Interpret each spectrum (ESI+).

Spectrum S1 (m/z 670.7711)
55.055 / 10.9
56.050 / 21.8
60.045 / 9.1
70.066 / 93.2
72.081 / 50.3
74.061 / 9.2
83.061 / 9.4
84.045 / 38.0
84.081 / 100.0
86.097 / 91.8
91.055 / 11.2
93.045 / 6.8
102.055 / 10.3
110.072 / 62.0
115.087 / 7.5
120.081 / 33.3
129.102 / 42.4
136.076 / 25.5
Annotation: By mass alone: 110.072 C5H8N3+, 86.097 C5H12N+, 84.081 C5H10N+, 72.081 C4H10N+, 70.066 C4H8N+. Often a marker: 110.072 (histidine immonium), 86.097 (leucine or isoleucine immonium), 84.081 (lysine or pipecolate immonium); isomers are possible. Eluted at 357 s.

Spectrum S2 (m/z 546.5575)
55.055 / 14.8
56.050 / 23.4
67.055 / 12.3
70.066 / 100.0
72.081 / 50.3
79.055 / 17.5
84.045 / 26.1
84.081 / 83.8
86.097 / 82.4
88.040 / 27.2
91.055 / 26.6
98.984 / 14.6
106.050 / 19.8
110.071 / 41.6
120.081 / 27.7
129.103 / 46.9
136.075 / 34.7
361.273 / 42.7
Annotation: By mass alone: 129.103 C6H13N2O+, 86.097 C5H12N+, 84.081 C5H10N+, 72.081 C4H10N+, 70.066 C4H8N+. Often a marker: 86.097 (leucine or isoleucine immonium), 84.081 (lysine or pipecolate immonium), 70.066 (proline immonium); isomers are possible. Ranked ion formulas (unconfirmed): C37H72NO+, score 0.12. Eluted at 358 s.

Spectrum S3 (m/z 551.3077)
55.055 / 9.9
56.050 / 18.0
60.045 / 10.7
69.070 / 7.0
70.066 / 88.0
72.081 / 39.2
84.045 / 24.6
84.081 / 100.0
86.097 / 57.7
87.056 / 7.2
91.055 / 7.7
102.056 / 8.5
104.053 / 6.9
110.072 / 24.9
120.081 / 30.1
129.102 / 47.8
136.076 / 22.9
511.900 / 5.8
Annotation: By mass alone: 120.081 C8H10N+, 86.097 C5H12N+, 84.081 C5H10N+, 72.081 C4H10N+, 70.066 C4H8N+. Often a marker: 120.081 (phenylalanine immonium), 86.097 (leucine or isoleucine immonium), 84.081 (lysine or pipecolate immonium); isomers are possible. Eluted at 358 s.

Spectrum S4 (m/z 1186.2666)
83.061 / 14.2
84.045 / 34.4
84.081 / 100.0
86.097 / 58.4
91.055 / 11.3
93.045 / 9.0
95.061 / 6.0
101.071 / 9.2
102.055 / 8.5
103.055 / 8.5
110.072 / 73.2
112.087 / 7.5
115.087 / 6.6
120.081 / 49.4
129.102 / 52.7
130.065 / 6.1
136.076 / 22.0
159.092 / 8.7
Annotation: By mass alone: 120.081 C8H10N+, 110.072 C5H8N3+, 86.097 C5H12N+, 84.081 C5H10N+, 84.045 C4H6NO+. Often a marker: 120.081 (phenylalanine immonium), 110.072 (histidine immonium), 86.097 (leucine or isoleucine immonium); isomers are possible. Eluted at 359 s.

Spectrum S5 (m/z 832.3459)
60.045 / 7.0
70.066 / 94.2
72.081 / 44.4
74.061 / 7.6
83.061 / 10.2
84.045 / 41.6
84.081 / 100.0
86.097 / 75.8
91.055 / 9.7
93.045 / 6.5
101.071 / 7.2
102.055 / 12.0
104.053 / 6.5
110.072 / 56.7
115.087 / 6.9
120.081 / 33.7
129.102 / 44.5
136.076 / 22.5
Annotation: By mass alone: 110.072 C5H8N3+, 86.097 C5H12N+, 84.081 C5H10N+, 72.081 C4H10N+, 70.066 C4H8N+. Often a marker: 110.072 (histidine immonium), 86.097 (leucine or isoleucine immonium), 84.081 (lysine or pipecolate immonium); isomers are possible. Eluted at 360 s.

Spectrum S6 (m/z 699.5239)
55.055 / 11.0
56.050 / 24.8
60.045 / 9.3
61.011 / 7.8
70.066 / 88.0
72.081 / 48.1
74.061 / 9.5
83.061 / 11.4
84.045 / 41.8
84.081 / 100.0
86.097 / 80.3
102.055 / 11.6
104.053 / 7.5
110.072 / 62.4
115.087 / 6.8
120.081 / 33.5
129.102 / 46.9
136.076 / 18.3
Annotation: By mass alone: 110.072 C5H8N3+, 86.097 C5H12N+, 84.081 C5H10N+, 72.081 C4H10N+, 70.066 C4H8N+. Often a marker: 110.072 (histidine immonium), 86.097 (leucine or isoleucine immonium), 84.081 (lysine or pipecolate immonium); isomers are possible. Eluted at 362 s.

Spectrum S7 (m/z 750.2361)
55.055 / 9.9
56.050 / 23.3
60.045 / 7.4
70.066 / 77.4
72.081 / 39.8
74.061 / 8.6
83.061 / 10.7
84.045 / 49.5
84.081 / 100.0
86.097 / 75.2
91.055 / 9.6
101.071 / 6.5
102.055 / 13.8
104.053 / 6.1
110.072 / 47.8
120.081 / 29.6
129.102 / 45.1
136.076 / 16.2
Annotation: By mass alone: 110.072 C5H8N3+, 86.097 C5H12N+, 84.081 C5H10N+, 84.045 C4H6NO+, 70.066 C4H8N+. Often a marker: 110.072 (histidine immonium), 86.097 (leucine or isoleucine immonium), 84.081 (lysine or pipecolate immonium); isomers are possible. Eluted at 362 s.

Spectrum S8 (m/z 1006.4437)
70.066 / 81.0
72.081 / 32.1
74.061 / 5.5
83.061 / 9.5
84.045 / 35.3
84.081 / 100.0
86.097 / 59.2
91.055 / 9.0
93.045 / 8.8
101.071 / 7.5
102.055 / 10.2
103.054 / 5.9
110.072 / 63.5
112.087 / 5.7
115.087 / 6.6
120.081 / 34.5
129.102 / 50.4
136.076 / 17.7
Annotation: By mass alone: 110.072 C5H8N3+, 86.097 C5H12N+, 84.081 C5H10N+, 84.045 C4H6NO+, 70.066 C4H8N+. Often a marker: 110.072 (histidine immonium), 86.097 (leucine or isoleucine immonium), 84.081 (lysine or pipecolate immonium); isomers are possible. Eluted at 362 s.

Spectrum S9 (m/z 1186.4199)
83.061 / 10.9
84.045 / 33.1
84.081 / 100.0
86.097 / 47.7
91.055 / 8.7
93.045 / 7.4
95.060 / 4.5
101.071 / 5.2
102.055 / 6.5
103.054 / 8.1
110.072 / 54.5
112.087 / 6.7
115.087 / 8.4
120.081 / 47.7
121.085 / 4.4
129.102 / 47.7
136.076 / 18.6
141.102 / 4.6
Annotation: By mass alone: 120.081 C8H10N+, 110.072 C5H8N3+, 86.097 C5H12N+, 84.081 C5H10N+, 84.045 C4H6NO+. Often a marker: 120.081 (phenylalanine immonium), 110.072 (histidine immonium), 86.097 (leucine or isoleucine immonium); isomers are possible. Eluted at 363 s.

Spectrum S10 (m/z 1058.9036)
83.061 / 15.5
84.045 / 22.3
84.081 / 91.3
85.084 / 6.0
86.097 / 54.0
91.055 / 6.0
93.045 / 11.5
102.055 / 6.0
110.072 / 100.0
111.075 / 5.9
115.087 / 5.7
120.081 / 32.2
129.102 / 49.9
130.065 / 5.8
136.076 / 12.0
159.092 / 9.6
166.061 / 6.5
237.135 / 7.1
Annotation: By mass alone: 120.081 C8H10N+, 110.072 C5H8N3+, 86.097 C5H12N+, 84.081 C5H10N+, 84.045 C4H6NO+. Often a marker: 120.081 (phenylalanine immonium), 110.072 (histidine immonium), 86.097 (leucine or isoleucine immonium); isomers are possible. Eluted at 363 s.

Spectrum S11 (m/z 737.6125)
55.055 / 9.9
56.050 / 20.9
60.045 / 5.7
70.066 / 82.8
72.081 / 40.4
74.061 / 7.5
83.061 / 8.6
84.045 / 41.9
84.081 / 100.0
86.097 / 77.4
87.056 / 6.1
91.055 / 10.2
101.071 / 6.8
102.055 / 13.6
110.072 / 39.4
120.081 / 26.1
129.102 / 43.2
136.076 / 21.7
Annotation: By mass alone: 86.097 C5H12N+, 84.081 C5H10N+, 84.045 C4H6NO+, 72.081 C4H10N+, 70.066 C4H8N+. Often a marker: 86.097 (leucine or isoleucine immonium), 84.081 (lysine or pipecolate immonium), 84.045 (glutamate or glutamine fragment); isomers are possible. Eluted at 364 s.

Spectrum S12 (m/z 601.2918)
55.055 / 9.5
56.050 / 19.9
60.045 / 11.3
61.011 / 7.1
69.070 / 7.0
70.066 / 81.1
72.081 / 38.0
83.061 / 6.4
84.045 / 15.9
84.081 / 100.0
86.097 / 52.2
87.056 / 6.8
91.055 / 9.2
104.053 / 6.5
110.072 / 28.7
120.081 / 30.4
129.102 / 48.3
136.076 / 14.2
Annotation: By mass alone: 120.081 C8H10N+, 86.097 C5H12N+, 84.081 C5H10N+, 72.081 C4H10N+, 70.066 C4H8N+. Often a marker: 120.081 (phenylalanine immonium), 86.097 (leucine or isoleucine immonium), 84.081 (lysine or pipecolate immonium); isomers are possible. Eluted at 364 s.

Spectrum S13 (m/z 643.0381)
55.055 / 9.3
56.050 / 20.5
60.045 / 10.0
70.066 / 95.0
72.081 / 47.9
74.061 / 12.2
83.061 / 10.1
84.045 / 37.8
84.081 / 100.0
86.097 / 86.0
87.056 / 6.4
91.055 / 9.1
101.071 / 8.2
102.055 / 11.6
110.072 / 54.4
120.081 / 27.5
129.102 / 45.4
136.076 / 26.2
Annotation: By mass alone: 110.072 C5H8N3+, 86.097 C5H12N+, 84.081 C5H10N+, 72.081 C4H10N+, 70.066 C4H8N+. Often a marker: 110.072 (histidine immonium), 86.097 (leucine or isoleucine immonium), 84.081 (lysine or pipecolate immonium); isomers are possible. Eluted at 364 s.

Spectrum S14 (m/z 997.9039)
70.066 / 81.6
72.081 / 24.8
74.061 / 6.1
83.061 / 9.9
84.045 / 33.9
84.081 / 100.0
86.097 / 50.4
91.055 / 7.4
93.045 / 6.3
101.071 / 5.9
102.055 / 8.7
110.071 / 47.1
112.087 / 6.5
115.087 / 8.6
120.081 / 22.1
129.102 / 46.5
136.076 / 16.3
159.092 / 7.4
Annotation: By mass alone: 110.071 C5H8N3+, 86.097 C5H12N+, 84.081 C5H10N+, 84.045 C4H6NO+, 70.066 C4H8N+. Often a marker: 110.071 (histidine immonium), 86.097 (leucine or isoleucine immonium), 84.081 (lysine or pipecolate immonium); isomers are possible. Eluted at 365 s.

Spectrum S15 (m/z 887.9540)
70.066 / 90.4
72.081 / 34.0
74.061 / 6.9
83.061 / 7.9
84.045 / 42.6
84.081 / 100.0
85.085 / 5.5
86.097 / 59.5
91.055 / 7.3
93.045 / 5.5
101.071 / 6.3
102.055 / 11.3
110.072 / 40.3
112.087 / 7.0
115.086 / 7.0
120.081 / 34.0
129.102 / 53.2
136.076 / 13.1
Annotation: By mass alone: 110.072 C5H8N3+, 86.097 C5H12N+, 84.081 C5H10N+, 84.045 C4H6NO+, 70.066 C4H8N+. Often a marker: 110.072 (histidine immonium), 86.097 (leucine or isoleucine immonium), 84.081 (lysine or pipecolate immonium); isomers are possible. Eluted at 366 s.

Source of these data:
Organism: Golden Syrian hamster
MS platform: Q Exactive Plus
Run details: method: C8 column, positive mode, Q Exactive Plus; material: gut; treatment: no antibiotics; health: uninfected
Dataset: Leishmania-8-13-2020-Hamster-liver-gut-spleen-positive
